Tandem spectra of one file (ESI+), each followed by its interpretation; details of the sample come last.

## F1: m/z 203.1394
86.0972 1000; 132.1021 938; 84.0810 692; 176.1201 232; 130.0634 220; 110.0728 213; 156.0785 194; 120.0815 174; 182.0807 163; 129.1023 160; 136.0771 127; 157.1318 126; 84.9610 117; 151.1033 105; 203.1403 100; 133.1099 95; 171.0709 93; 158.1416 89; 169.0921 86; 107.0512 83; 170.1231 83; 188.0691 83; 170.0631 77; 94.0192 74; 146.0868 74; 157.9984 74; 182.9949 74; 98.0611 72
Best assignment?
Likely formula C9H18N2O3 ([M+H]+, ion C9H19N2O3+). Class: Carboxylic acids and derivatives. Observed at 0.8 min.
Candidates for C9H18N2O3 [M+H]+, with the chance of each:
- Ala-Ile, CCC(C)C(NC(=O)C(C)N)C(=O)O: 41%
- Ala-Leu, CC(C)CC(NC(=O)C(C)N)C(=O)O: 22%
- H-Beta-Ala-Leu-OH, CC(C)CC(NC(=O)CCN)C(=O)O: 3%
- not listed: 34%
Assigned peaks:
- 203.1403 C9H19N2O3+ precursor
- 132.1021 C6H14NO2+ (loss of C3H5NO)
- 129.1023 C6H13N2O+ (loss of C3H6O2)
- 120.0815 C8H10N+ (loss of CH9NO3)
- 98.0611 C5H8NO+
- 86.0972 C5H12N+
- 84.0810 C5H10N+

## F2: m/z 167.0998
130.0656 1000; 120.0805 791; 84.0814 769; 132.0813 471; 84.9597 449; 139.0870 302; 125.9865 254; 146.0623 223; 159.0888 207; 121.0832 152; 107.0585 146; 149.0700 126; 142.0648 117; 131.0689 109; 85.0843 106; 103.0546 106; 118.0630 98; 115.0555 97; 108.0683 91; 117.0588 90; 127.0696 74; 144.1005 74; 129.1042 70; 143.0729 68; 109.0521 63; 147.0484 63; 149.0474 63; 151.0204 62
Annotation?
No formula scored well. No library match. Observed at 0.9 min.

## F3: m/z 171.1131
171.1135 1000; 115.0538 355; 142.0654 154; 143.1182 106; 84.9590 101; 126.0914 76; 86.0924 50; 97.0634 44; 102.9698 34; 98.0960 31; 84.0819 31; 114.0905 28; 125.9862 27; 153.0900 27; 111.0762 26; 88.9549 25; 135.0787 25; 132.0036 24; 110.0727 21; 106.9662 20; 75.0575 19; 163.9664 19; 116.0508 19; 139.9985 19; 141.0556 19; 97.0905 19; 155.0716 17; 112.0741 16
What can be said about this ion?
Likely formula C8H14N2O2 ([M+H]+, ion C8H15N2O2+). Observed at 1.5 min.

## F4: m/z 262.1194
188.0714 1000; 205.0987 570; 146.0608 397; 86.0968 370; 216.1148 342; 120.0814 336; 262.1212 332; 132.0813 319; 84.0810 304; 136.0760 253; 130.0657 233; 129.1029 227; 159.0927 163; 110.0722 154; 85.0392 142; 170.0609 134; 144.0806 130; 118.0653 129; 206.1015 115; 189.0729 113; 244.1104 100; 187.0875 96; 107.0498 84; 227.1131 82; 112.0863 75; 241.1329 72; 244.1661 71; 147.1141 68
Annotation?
[M+H]+ of C13H15N3O3; a weak lead is Glycyl-tryptophan, NCC(=O)NC(Cc1c[nH]c2ccccc12)C(=O)O or something close to it. Observed at 2.3 min.
Candidates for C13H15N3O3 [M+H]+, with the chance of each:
- Glycyl-tryptophan, NCC(=O)NC(Cc1c[nH]c2ccccc12)C(=O)O: 67%
- not listed: 33%
Assigned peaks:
- 262.1212 C13H16N3O3+ precursor
- 216.1148 C12H14N3O+ (loss of CH2O2)
- 205.0987 C11H13N2O2+ (loss of C2H3NO)
- 188.0714 C11H10NO2+ (loss of C2H6N2O)
- 187.0875 C11H11N2O+ (loss of C2H5NO2)
- 170.0609 C11H8NO+ (loss of C2H8N2O2)
- 159.0927 C10H11N2+
- 146.0608 C9H8NO+
- 144.0806 C10H10N+
- 136.0760 C8H10NO+
- 132.0813 C9H10N+
- 130.0657 C9H8N+
- 120.0814 C8H10N+
- 118.0653 C8H8N+
- 112.0863 C5H10N3+
- 110.0722 C5H8N3+
- 107.0498 C7H7O+
- 86.0968 C5H12N+
- 85.0392 C3H5N2O+
- 84.0810 C5H10N+

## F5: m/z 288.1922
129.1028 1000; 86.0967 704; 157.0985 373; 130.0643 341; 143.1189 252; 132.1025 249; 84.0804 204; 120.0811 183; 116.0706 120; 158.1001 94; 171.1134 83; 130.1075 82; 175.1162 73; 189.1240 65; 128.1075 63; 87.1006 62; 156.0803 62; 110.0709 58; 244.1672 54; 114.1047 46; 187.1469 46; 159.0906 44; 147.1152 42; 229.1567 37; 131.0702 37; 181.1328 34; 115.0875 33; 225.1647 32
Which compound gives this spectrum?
Likely formula C13H25N3O4 ([M+H]+, ion C13H26N3O4+). A better scan would help confirm this. Observed at 2.4 min.
Assigned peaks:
- 189.1240 C8H17N2O3+ (loss of C5H9NO)
- 171.1134 C8H15N2O2+
- 156.0803 C11H10N+
- 143.1189 C7H15N2O+
- 132.1025 C6H14NO2+
- 130.0643 C9H8N+
- 129.1028 C6H13N2O+
- 128.1075 C7H14NO+
- 120.0811 C8H10N+
- 116.0706 C5H10NO2+
- 110.0709 C5H8N3+
- 86.0967 C5H12N+
- 84.0804 C5H10N+

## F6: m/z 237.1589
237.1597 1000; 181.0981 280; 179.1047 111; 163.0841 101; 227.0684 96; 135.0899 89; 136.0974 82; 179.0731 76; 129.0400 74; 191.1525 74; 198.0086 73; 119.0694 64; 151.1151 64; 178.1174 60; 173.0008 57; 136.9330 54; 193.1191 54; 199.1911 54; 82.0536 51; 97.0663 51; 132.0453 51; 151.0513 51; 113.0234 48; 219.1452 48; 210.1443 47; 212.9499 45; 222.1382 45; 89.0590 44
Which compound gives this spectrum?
Ion formula probably C13H21N2O2+. A better scan would help confirm this. Observed at 3.3 min.

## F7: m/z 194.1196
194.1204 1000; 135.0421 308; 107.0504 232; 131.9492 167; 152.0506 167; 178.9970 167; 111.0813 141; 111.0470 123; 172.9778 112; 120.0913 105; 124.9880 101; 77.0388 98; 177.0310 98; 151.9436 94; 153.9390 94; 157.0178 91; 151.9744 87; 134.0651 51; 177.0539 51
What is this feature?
Low-mass fragments fit 111.0813 C7H11O+, 107.0504 C7H7O+, 77.0388 C6H5+. No formula scored well. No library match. Observed at 6.0 min.

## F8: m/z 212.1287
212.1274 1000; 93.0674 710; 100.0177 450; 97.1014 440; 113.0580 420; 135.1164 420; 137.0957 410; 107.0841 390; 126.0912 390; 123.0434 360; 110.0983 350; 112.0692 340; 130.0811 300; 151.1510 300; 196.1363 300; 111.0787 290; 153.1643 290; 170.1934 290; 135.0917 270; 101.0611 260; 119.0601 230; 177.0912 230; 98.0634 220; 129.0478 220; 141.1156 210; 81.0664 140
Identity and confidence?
Ion formula probably C11H18NO3+. Observed at 10.0 min.

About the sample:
Sample origin: Gordonibacter sp.
Instrument: maXis
Preparation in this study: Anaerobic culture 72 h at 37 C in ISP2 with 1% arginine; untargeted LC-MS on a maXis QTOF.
Setting: anaerobic, 37 C
Time: 72 h
Medium: ISP2 with 1% arginine
Method: maXis
Strain: 28C
Dataset: UCSF E lenta cultures of 30 isolates
